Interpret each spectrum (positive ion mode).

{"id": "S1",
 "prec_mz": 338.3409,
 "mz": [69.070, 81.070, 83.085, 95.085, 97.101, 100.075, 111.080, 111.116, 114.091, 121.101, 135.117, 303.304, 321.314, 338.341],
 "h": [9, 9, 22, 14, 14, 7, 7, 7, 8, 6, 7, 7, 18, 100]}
Precursor loses NH3 to 321.314, H2O + NH3 to 303.304. Fragments: 321.314 C22H41O+, 95.085 C7H11+, 83.085 C6H11+. C22H44NO+; most likely C22H43NO as [M+H]+. No structure assigned. Class: Fatty Acyls. Confidence 0.95. Retention time: 1160 s.

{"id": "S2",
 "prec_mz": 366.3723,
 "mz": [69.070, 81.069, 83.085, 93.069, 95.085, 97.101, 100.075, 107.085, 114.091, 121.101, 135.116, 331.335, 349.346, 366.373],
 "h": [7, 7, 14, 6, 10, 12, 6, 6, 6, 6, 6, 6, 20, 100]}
Precursor loses NH3 to 349.346, H2O + NH3 to 331.335. Fragment formulas: 349.346 C24H45O+, 97.101 C7H13+, 95.085 C7H11+, 83.085 C6H11+. C24H48NO+; most likely C24H47NO as [M+H]+. No structure assigned. Confidence 0.93. Retention time: 1156 s.

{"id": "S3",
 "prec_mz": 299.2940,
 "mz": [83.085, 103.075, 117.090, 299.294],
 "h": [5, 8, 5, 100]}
Fragment formulas: 117.090 C6H13O2+, 103.075 C5H11O2+, 83.085 C6H11+. C19H39O2+; most likely C19H38O2 as [M+H]+. No structure assigned. Confidence 0.85. Retention time: 1150 s.
Structure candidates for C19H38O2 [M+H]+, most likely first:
  Methyl stearate, CCCCCCCCCCCCCCCCCC(=O)OC: 11%
  something else: 89%

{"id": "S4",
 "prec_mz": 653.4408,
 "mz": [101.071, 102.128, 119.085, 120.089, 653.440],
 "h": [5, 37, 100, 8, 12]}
Fragments with one fitting formula: 119.085 C9H11+, 102.128 C6H16N+, 101.071 C4H9N2O+. Candidate ion formulas, none certain: C41H57N4O3+ (100% of fragment height). Retention time: 1155 s.

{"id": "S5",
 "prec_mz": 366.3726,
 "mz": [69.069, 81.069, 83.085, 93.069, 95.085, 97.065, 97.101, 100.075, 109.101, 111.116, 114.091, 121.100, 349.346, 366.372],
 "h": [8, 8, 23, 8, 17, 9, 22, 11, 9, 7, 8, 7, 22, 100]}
Precursor loses NH3 to 349.346. C24H48NO+; most likely C24H47NO as [M+H]+. No structure assigned. Class: Fatty Acyls. Confidence 0.94. Retention time: 1157 s.

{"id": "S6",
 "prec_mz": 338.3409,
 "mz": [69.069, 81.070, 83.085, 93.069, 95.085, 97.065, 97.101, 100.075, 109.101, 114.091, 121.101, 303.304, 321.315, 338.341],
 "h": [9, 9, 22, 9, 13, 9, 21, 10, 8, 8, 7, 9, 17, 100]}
Precursor loses NH3 to 321.315, H2O + NH3 to 303.304. Fragments: 321.315 C22H41O+, 97.101 C7H13+, 83.085 C6H11+. C22H44NO+; most likely C22H43NO as [M+H]+. No structure assigned. Class: Fatty Acyls. Confidence 0.96. Retention time: 1172 s.

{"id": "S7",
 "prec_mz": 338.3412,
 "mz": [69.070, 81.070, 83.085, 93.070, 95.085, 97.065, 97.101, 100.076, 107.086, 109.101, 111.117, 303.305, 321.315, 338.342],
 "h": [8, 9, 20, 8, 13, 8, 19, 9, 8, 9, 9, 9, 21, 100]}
Precursor loses NH3 to 321.315, H2O + NH3 to 303.305. Assigned ions: 321.315 C22H41O+, 97.101 C7H13+, 83.085 C6H11+. C22H44NO+; most likely C22H43NO as [M+H]+. No structure assigned. Class: Fatty Acyls. Confidence 0.95. Retention time: 1158 s.

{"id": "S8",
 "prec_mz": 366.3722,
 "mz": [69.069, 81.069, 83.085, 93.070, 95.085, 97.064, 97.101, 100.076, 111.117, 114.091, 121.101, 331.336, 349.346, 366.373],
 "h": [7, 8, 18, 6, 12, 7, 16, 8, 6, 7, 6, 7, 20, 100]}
Precursor loses NH3 to 349.346, H2O + NH3 to 331.336. Fragment formulas: 349.346 C24H45O+, 100.076 C5H10NO+, 97.101 C7H13+, 95.085 C7H11+, 83.085 C6H11+, 81.069 C6H9+. C24H48NO+; most likely C24H47NO as [M+H]+. No structure assigned. Class: Fatty Acyls. Confidence 0.94. Retention time: 1154 s.

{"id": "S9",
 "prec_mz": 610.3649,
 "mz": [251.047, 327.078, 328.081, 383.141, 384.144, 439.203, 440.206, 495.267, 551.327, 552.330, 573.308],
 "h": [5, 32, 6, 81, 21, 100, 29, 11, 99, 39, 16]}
Candidate ion formulas, none certain: C36H53NO5P+ (64% of fragment height). Retention time: 1149 s.

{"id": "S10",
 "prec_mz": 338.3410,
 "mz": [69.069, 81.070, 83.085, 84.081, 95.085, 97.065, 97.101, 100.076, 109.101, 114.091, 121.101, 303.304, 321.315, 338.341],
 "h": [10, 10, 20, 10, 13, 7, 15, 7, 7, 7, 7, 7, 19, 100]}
Precursor loses NH3 to 321.315, H2O + NH3 to 303.304. Fragment formulas: 321.315 C22H41O+, 83.085 C6H11+. C22H44NO+; most likely C22H43NO as [M+H]+. No structure assigned. Confidence 0.95. Retention time: 1175 s.

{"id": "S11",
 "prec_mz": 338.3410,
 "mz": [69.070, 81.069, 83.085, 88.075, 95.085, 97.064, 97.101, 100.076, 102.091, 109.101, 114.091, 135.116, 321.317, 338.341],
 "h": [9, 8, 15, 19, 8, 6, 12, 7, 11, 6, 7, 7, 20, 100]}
Fragment formulas: 102.091 C5H12NO+, 97.101 C7H13+, 88.075 C4H10NO+, 83.085 C6H11+. Ion formula C22H44NO+; adduct and structure open. Confidence 1.00. Retention time: 1147 s.

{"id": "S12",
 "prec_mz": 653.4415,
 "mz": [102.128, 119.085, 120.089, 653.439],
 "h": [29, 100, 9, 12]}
Fragments with one fitting formula: 119.085 C9H11+, 102.128 C6H16N+. Retention time: 1151 s.

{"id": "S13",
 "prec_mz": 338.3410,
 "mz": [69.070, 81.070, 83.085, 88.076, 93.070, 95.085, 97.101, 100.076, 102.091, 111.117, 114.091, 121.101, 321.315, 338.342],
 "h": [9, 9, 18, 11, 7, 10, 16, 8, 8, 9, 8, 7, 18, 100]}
Precursor loses NH3 to 321.315. Main product ions: 321.315 C22H41O+, 97.101 C7H13+, 95.085 C7H11+, 88.076 C4H10NO+, 83.085 C6H11+, 81.070 C6H9+. C22H44NO+; most likely C22H43NO as [M+H]+. No structure assigned. Confidence 0.94. Retention time: 1155 s.

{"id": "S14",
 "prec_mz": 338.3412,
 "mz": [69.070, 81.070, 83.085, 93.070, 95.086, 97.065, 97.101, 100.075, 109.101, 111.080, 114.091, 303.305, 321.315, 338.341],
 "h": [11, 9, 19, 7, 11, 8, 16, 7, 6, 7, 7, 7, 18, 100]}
Precursor loses NH3 to 321.315, H2O + NH3 to 303.305. Main product ions: 321.315 C22H41O+, 83.085 C6H11+. C22H44NO+; most likely C22H43NO as [M+H]+. No structure assigned. Confidence 0.96. Retention time: 1161 s.

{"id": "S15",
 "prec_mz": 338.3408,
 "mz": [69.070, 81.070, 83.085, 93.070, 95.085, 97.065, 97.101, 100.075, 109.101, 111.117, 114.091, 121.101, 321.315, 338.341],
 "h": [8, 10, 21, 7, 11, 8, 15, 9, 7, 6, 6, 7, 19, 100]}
Precursor loses NH3 to 321.315. Fragments: 321.315 C22H41O+, 83.085 C6H11+. C22H44NO+; most likely C22H43NO as [M+H]+. No structure assigned. Class: Fatty Acyls. Confidence 0.96. Retention time: 1174 s.

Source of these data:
Organisms in the study include: Burkholderia cenocepacia J2315, Burkholderia cenocepacia K56-2Valvano
MS platform: impact II
Preparation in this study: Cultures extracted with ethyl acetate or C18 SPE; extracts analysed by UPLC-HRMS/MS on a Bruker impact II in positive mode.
Medium: M9 minimal medium
Extract: ethyl acetate
Method: positive mode, impact II
Title: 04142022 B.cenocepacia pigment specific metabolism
